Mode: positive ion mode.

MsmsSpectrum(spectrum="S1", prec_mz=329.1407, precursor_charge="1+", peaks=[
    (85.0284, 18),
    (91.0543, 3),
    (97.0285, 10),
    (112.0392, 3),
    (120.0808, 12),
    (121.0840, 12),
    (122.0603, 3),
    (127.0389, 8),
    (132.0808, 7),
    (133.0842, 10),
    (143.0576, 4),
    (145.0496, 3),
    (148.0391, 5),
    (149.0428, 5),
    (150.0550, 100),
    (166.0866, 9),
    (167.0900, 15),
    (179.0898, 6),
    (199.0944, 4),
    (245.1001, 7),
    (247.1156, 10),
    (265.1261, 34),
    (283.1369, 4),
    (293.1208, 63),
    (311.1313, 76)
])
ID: Losses from the precursor: H2O to 311.1313, 2 H2O to 293.1208. Fragments with one fitting formula: 132.0808 C9H10N+, 127.0389 C6H7O3+, 120.0808 C8H10N+, 97.0285 C5H5O2+, 85.0284 C4H5O2+. Observed at 0.6 min.

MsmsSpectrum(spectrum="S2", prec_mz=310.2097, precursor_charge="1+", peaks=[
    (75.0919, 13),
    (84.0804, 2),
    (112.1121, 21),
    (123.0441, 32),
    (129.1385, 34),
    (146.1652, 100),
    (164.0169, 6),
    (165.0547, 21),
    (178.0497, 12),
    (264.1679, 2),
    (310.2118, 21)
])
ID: Fragments with one fitting formula: 146.1652 C7H20N3+, 129.1385 C7H17N2+, 112.1121 C7H14N+, 75.0919 C3H11N2+. Observed at 0.8 min.

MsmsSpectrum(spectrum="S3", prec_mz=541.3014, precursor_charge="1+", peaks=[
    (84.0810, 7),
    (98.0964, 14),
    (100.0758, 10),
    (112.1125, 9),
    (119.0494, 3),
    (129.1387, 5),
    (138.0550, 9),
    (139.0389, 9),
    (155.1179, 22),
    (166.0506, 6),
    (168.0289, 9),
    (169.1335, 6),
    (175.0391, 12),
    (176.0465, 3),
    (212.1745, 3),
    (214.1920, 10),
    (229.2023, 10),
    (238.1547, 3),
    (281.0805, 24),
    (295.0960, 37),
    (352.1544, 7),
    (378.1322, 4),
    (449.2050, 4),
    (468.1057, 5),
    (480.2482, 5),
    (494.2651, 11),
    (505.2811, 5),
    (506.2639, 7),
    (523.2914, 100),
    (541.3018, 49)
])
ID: C29H41N4O6+; most likely C29H40N4O6 as [M+H]+. No structure assigned. Observed at 0.6 min.
Fragment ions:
84.0810 = C5H10N+
98.0964 = C6H12N+
100.0758 = C5H10NO+
112.1125 = C7H14N+
129.1387 = C7H17N2+
138.0550 = C7H8NO2+
139.0389 = C7H7O3+
155.1179 = C8H15N2O+
166.0506 = C8H8NO3+
168.0289 = C7H6NO4+
169.1335 = C9H17N2O+
175.0391 = C10H7O3+
214.1920 = C11H24N3O+
229.2023 = C11H25N4O+
281.0805 = C17H13O4+
295.0960 = C18H15O4+
352.1544 = C21H22NO4+
480.2482 = C27H34N3O5+ (C2H7NO lost)
494.2651 = C28H36N3O5+ (CH5NO lost)
505.2811 = C29H37N4O4+ (2 H2O lost)
506.2639 = C29H36N3O5+ (H2O + NH3 lost)
523.2914 = C29H39N4O5+ (H2O lost)
541.3018 = C29H41N4O6+ precursor

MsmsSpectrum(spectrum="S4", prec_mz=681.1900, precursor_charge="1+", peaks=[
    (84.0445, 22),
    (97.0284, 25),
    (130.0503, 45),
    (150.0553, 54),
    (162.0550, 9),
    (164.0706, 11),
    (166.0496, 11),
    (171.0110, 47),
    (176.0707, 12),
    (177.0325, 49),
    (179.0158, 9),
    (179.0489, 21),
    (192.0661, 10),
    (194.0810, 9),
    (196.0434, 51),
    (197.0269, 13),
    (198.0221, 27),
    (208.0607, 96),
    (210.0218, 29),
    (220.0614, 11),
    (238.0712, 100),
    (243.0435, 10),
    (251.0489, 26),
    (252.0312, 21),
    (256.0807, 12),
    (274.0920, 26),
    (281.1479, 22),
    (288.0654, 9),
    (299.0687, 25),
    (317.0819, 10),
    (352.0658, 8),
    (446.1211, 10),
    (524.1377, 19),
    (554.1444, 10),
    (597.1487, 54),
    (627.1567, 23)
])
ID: Losses from the precursor: 3 H2O to 627.1567. Fragments with one fitting formula: 130.0503 C5H8NO3+, 97.0284 C5H5O2+, 84.0445 C4H6NO+. Possible markers: 84.0445 (glutamate or glutamine fragment). Observed at 0.6 min.

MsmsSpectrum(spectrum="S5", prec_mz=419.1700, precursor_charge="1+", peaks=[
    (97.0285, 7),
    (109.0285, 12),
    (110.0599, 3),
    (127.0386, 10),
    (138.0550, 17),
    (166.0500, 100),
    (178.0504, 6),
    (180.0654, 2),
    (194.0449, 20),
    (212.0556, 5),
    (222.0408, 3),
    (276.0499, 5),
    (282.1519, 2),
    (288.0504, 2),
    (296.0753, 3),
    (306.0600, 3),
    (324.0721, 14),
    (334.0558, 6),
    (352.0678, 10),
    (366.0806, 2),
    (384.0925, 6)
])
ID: Fragments with one fitting formula: 138.0550 C7H8NO2+, 109.0285 C6H5O2+, 97.0285 C5H5O2+. Observed at 0.7 min.

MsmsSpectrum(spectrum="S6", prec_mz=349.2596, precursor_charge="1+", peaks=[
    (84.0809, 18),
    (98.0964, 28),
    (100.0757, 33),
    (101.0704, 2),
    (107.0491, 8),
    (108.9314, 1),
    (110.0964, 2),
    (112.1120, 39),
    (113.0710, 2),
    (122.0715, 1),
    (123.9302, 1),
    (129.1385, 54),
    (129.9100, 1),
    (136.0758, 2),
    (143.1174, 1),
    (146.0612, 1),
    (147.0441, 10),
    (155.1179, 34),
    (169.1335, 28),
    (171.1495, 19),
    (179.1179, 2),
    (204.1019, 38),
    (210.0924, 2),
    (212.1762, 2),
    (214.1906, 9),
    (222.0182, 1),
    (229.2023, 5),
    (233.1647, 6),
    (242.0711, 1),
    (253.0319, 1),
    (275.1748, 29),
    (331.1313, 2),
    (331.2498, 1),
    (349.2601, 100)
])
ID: Ion formula probably C19H33N4O2+. Observed at 0.8 min.
Candidates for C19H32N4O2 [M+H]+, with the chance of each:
8-(4-hydroxyphenyl)-1,5,9,13-tetrazacycloheptadecan-6-one, OC1=NCCCNCCCCNCCCNC(c2ccc(O)cc2)C1 (in silico) 0.09
8-(3-hydroxyphenyl)-1,5,9,13-tetrazacycloheptadecan-6-one, O=C1CC(c2cccc(O)c2)NCCCNCCCCNCCCN1 0.04
NCCCNCCCCNCCCNC(=O)C=Cc1ccc(O)cc1 (in silico) 0.03
none of these 0.84
Fragment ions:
84.0809 = C5H10N+
98.0964 = C6H12N+
100.0757 = C5H10NO+
107.0491 = C7H7O+
112.1120 = C7H14N+
129.1385 = C7H17N2+
147.0441 = C9H7O2+
155.1179 = C8H15N2O+
169.1335 = C9H17N2O+
171.1495 = C9H19N2O+
179.1179 = C10H15N2O+
204.1019 = C12H14NO2+
214.1906 = C11H24N3O+
229.2023 = C11H25N4O+
233.1647 = C14H21N2O+
275.1748 = C16H23N2O2+ (C3H10N2 lost)
349.2601 = C19H33N4O2+ precursor

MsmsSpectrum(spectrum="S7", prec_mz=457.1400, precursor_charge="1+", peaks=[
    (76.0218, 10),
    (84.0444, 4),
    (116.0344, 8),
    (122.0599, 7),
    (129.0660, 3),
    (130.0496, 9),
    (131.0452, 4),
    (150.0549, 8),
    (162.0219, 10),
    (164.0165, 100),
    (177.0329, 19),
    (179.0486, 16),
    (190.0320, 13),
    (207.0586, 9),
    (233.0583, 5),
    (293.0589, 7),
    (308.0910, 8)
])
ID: Ion formula probably C18H25N4O8S+. Observed at 0.7 min.
Candidates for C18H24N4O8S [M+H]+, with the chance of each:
NC(CCC(=O)NC(CSC(Cc1ccc(O)cc1)=NO)C(=O)NCC(=O)O)C(=O)O 0.05
NC(CCC(=O)NC(CSC(O)CC(=O)c1cccnc1)C(=O)NCC(=O)O)C(=O)O (in silico) 0.05
none of these 0.90
Fragment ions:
76.0218 = C2H6NS+
84.0444 = C4H6NO+
116.0344 = C4H6NO3+
122.0599 = C7H8NO+
130.0496 = C5H8NO3+
150.0549 = C8H8NO2+
162.0219 = C5H8NO3S+
164.0165 = C8H6NOS+
190.0320 = C10H8NOS+
207.0586 = C10H11N2OS+
293.0589 = C13H13N2O4S+
308.0910 = C10H18N3O6S+

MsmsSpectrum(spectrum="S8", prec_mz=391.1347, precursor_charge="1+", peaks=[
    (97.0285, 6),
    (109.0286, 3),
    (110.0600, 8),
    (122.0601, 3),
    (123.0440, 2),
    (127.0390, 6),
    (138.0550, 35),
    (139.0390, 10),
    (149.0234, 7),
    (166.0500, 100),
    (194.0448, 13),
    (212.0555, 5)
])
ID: [M+NH4]+ of C15H19NO10; a weak lead is DIMBOA + O-Hex, COc1ccc2c(c1)OC(OC1OC(CO)C(O)C(O)C1O)C(=O)N2O or something close to it. Observed at 0.6 min.
Candidates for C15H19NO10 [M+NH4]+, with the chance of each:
DIMBOA + O-Hex, COc1ccc2c(c1)OC(OC1OC(CO)C(O)C(O)C1O)C(=O)N2O 0.63
COc1ccc2c(c1)OC(O)C(=O)N2OC1OC(CO)C(O)C(O)C1O 0.04
none of these 0.33
Fragment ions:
97.0285 = C5H5O2+
110.0600 = C6H8NO+
127.0390 = C6H7O3+
138.0550 = C7H8NO2+
139.0390 = C7H7O3+
149.0234 = C8H5O3+
166.0500 = C8H8NO3+
194.0448 = C9H8NO4+
212.0555 = C9H10NO5+

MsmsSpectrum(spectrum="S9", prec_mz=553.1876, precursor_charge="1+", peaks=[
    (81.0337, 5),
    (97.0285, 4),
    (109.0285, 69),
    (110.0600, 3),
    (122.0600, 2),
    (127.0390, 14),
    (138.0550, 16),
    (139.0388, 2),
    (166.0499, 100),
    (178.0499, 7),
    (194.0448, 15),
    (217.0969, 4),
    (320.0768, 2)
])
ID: Ion formula probably C21H33N2O15+. Observed at 0.6 min.
Fragment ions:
81.0337 = C5H5O+
109.0285 = C6H5O2+
127.0390 = C6H7O3+
138.0550 = C7H8NO2+
166.0499 = C8H8NO3+
178.0499 = C9H8NO3+
194.0448 = C9H8NO4+
217.0969 = C12H13N2O2+

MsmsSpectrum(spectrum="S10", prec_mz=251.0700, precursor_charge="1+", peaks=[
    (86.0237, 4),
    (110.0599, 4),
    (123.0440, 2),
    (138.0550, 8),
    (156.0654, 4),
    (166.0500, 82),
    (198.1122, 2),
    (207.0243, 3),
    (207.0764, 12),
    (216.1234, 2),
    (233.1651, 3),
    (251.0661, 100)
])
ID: Fragments with one fitting formula: 86.0237 C3H4NO2+. Ranked ion formulas (unconfirmed): C8H15N2O5S+ 0.35. Observed at 0.6 min.

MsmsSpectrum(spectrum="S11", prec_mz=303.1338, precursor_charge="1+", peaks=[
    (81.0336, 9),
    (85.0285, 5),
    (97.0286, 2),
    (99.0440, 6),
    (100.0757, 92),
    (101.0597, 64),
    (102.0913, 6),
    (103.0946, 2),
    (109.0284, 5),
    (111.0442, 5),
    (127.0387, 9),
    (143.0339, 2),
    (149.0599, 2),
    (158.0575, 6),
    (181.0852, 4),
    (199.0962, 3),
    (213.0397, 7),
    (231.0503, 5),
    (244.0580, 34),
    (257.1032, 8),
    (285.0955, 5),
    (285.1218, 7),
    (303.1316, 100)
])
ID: Fragments with one fitting formula: 111.0442 C6H7O2+, 109.0284 C6H5O2+, 102.0913 C5H12NO+, 101.0597 C5H9O2+, 100.0757 C5H10NO+, 99.0440 C5H7O2+, 85.0285 C4H5O2+, 81.0336 C5H5O+. Observed at 0.7 min.

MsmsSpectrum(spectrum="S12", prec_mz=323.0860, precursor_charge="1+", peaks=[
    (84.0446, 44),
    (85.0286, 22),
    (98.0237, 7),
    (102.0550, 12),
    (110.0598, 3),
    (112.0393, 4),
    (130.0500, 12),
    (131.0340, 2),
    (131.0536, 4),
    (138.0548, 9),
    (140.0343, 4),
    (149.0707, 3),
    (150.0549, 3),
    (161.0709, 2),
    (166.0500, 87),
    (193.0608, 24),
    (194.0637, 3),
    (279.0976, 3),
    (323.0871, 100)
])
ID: Fragments with one fitting formula: 130.0500 C5H8NO3+, 102.0550 C4H8NO2+, 98.0237 C4H4NO2+, 85.0286 C4H5O2+, 84.0446 C4H6NO+. Possible markers: 84.0446 (glutamate or glutamine fragment). Ranked ion formulas (unconfirmed): C14H15N2O7+ 0.12. Observed at 0.7 min.

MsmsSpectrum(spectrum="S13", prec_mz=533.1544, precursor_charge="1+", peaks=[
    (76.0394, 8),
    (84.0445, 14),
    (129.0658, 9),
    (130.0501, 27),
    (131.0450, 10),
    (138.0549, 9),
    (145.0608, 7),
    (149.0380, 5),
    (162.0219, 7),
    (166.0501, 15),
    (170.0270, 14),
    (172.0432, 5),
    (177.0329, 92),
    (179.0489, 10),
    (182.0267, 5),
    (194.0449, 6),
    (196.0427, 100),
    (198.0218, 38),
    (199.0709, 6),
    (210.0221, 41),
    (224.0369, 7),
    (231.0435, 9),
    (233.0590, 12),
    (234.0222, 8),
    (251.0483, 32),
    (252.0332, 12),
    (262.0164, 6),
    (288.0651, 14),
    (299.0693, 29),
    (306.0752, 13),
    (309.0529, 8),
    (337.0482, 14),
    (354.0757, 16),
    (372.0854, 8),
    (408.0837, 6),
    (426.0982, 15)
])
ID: C20H29N4O11S+; most likely C20H28N4O11S as [M+H]+. No structure assigned. Observed at 0.7 min.
Fragment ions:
76.0394 = C2H6NO2+
84.0445 = C4H6NO+
129.0658 = C5H9N2O2+
130.0501 = C5H8NO3+
131.0450 = C4H7N2O3+
138.0549 = C7H8NO2+
145.0608 = C5H9N2O3+
162.0219 = C5H8NO3S+
166.0501 = C8H8NO3+
170.0270 = C7H8NO2S+
172.0432 = C7H10NO2S+
182.0267 = C8H8NO2S+
194.0449 = C9H8NO4+
196.0427 = C9H10NO2S+
198.0218 = C8H8NO3S+
199.0709 = C8H11N2O4+
210.0221 = C9H8NO3S+
234.0222 = C11H8NO3S+
252.0332 = C11H10NO4S+
299.0693 = C12H15N2O5S+
309.0529 = C13H13N2O5S+
337.0482 = C14H13N2O6S+
354.0757 = C14H16N3O6S+
372.0854 = C14H18N3O7S+

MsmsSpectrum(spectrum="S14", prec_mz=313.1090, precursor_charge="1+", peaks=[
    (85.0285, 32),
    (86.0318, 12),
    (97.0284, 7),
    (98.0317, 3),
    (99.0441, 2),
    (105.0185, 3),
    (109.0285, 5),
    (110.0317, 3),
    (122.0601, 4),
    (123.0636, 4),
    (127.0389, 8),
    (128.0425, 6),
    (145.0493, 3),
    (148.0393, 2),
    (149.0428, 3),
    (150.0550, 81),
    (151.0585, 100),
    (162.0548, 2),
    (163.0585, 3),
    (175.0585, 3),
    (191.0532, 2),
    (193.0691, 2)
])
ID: Fragments with one fitting formula: 127.0389 C6H7O3+, 97.0284 C5H5O2+, 85.0285 C4H5O2+. Observed at 0.6 min.

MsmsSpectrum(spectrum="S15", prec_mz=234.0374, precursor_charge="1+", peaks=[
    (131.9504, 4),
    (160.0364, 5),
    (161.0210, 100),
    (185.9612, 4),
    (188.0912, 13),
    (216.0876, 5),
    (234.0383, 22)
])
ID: Tentatively DIMBOA, COc1ccc2c(c1)OC(O)C(=O)N2O (C9H9NO5, [M+Na]+). Another ion of the same compound would help confirm this. Observed at 0.7 min.
Fragment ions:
160.0364 = C7H7NNaO2+ (C2H2O3 lost)
161.0210 = C7H6NaO3+ (C2H3NO2 lost)
234.0383 = C9H9NNaO5+ precursor

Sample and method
Source: Zea mays
Mass spectrometer: Q-Exactive
Preparation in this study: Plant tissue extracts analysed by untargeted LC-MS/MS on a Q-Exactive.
Run details: treatment: uninoculated control; material: sprout; time: time point T4
Dataset: Corn Time Laps II
Tags: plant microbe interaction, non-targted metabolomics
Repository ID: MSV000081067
